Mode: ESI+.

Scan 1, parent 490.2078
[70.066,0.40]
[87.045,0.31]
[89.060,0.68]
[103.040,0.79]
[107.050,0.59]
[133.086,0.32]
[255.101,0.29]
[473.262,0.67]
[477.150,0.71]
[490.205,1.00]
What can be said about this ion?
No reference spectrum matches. Formula: undetermined. By mass alone: 133.086 C6H13O3+, 107.050 C7H7O+, 103.040 C4H7O3+, 89.060 C4H9O2+, 87.045 C4H7O2+. Often a marker: 133.086 (polyethylene glycol unit), 89.060 (polyethylene glycol unit); isomers are possible. RT = 518 s

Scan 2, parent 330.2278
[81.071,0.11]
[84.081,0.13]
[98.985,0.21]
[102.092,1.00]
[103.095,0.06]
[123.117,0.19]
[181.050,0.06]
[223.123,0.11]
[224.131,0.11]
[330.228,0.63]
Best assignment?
Ion C17H32NO5+, likely [M+H]+ of C17H31NO5; structure open. RT = 514 s.
Peak assignments: 81.071 C6H9+; 84.081 C5H10N+; 102.092 C5H12NO+; 123.117 C9H15+; 181.050 C9H9O4+; 330.228 C17H32NO5+ (precursor)
Ranked candidates for C17H31NO5 [M+H]+: CCOC(=O)CCC(=O)OC1CC(C)(C)N(CCO)C(C)(C)C1 (in silico) 0.16; CCOC(=O)CCC(=O)OC(C)N1C(C)(C)CC(O)CC1(C)C 0.05; something else 0.79

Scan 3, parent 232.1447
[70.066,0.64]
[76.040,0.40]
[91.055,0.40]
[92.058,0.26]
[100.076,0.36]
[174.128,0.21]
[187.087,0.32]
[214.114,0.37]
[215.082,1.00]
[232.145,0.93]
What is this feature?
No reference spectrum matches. Formula: undetermined. Mass differences fit C2H7N to 187.087. By mass alone: 100.076 C5H10NO+, 91.055 C7H7+, 70.066 C4H8N+. Often a marker: 91.055 (benzyl or tropylium), 70.066 (proline immonium); isomers are possible. RT = 516 s

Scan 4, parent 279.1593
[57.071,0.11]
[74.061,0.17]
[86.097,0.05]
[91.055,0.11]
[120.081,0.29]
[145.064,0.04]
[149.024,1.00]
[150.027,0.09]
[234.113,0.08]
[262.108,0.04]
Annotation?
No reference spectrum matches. Formula: undetermined. By mass alone: 149.024 C8H5O3+, 120.081 C8H10N+, 91.055 C7H7+, 74.061 C3H8NO+. Often a marker: 149.024 (phthalate), 120.081 (phenylalanine immonium); isomers are possible. RT = 519 s

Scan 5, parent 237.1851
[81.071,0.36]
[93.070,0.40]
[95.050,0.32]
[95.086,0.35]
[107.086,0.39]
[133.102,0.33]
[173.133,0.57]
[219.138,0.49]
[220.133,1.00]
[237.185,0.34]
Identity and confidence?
Ion C15H25O2+, likely [M+H]+ of C15H24O2; structure open. RT = 517 s.
Peak assignments: 81.071 C6H9+; 93.070 C7H9+; 95.050 C6H7O+; 95.086 C7H11+; 107.086 C8H11+; 133.102 C10H13+; 173.133 C13H17+ loss of C2H8O2; 237.185 C15H25O2+ (precursor)

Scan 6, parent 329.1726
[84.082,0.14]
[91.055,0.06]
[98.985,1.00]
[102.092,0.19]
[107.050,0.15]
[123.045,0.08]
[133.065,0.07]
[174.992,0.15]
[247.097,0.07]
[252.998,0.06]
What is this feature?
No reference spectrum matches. Formula: undetermined. By mass alone: 123.045 C7H7O2+, 107.050 C7H7O+, 102.092 C5H12NO+, 91.055 C7H7+, 84.082 C5H10N+. RT = 518 s

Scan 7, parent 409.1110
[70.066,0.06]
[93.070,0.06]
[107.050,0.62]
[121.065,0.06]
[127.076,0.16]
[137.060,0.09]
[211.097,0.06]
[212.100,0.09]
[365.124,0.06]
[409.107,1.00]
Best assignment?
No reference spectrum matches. Formula: undetermined. By mass alone: 127.076 C7H11O2+, 107.050 C7H7O+, 93.070 C7H9+. RT = 518 s

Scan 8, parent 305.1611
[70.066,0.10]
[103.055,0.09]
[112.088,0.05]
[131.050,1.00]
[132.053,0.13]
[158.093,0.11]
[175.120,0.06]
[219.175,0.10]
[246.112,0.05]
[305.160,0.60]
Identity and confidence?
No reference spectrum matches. Tentative formulas, best first: C15H21N4O3+, score 0.56. Top candidate: [M+H]+ of C15H20N4O3. Assuming C15H21N4O3+: fragment formulas: 175.120 C6H15N4O2+, 158.093 C6H12N3O2+, 131.050 C9H7O+, 112.088 C5H10N3+, 103.055 C8H7+, 70.066 C4H8N+. RT = 515 s

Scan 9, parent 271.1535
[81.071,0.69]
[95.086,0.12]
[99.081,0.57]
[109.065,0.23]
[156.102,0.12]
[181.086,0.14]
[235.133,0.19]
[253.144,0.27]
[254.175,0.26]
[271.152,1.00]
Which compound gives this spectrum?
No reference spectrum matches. Formula: undetermined. Mass differences fit H2O to 253.144, 2 H2O to 235.133. By mass alone: 109.065 C7H9O+, 99.081 C6H11O+, 95.086 C7H11+, 81.071 C6H9+. RT = 514 s

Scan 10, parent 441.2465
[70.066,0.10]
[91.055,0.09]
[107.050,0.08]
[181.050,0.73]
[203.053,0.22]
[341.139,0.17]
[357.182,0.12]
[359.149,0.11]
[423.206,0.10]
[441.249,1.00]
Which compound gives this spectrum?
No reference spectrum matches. Formula: undetermined. By mass alone: 107.050 C7H7O+, 91.055 C7H7+, 70.066 C4H8N+. RT = 515 s

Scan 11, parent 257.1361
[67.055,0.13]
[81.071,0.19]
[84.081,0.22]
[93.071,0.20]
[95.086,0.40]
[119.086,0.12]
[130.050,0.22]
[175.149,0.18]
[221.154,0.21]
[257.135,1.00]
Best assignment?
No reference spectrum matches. Formula: undetermined. By mass alone: 119.086 C9H11+, 95.086 C7H11+, 93.071 C7H9+, 84.081 C5H10N+, 81.071 C6H9+. Often a marker: 84.081 (lysine or pipecolate immonium); isomers are possible. RT = 515 s

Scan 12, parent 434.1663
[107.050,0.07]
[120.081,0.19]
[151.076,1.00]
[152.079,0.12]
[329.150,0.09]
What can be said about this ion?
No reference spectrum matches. Formula: undetermined. By mass alone: 120.081 C8H10N+, 107.050 C7H7O+. Often a marker: 120.081 (phenylalanine immonium); isomers are possible. RT = 514 s

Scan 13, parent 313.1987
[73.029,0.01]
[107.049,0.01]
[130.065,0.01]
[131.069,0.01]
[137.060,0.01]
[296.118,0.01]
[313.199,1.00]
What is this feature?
Ion C15H30NaO5+, likely [M+Na]+ of C15H30O5; structure open. Another ion of the same compound would help confirm this. RT = 516 s.
Peak assignments: 73.029 C3H5O2+; 107.049 C7H7O+; 137.060 C8H9O2+; 313.199 C15H30NaO5+ (precursor)

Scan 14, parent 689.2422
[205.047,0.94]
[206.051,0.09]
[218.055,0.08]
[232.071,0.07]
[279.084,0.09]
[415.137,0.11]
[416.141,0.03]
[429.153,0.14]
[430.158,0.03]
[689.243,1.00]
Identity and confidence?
Ion C32H42NaO15+, likely [M+Na]+ of C32H42O15; structure open. RT = 516 s.
Peak assignments: 205.047 C9H10NaO4+; 279.084 C12H16NaO6+; 415.137 C20H24NaO8+; 429.153 C21H26NaO8+; 689.243 C32H42NaO15+ (precursor)
Ranked candidates for C32H42O15 [M+Na]+: COc1cc(C(O)C(CO)Oc2c(OC)cc(C(O)C(CO)Oc3c(OC)cc(C(O)C(O)CO)cc3OC)cc2OC)ccc1O (in silico) 0.13; something else 0.87

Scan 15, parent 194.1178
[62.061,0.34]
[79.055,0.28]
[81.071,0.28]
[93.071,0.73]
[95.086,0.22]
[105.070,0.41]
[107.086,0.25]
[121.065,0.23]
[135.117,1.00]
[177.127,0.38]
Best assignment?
Ion C11H16NO2+, likely [M+H]+ of C11H15NO2; structure open. RT = 517 s.
Peak assignments: 62.061 C2H8NO+; 79.055 C6H7+; 81.071 C6H9+; 93.071 C7H9+; 95.086 C7H11+ loss of C4H5NO2; 105.070 C8H9+ loss of C3H7NO2; 107.086 C8H11+ loss of C3H5NO2; 121.065 C8H9O+ loss of C3H7NO; 135.117 C10H15+ loss of CHNO2

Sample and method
Organism or sample type: Cyrtopodium glutiniferum
Instrument: Q Exactive Plus
Preparation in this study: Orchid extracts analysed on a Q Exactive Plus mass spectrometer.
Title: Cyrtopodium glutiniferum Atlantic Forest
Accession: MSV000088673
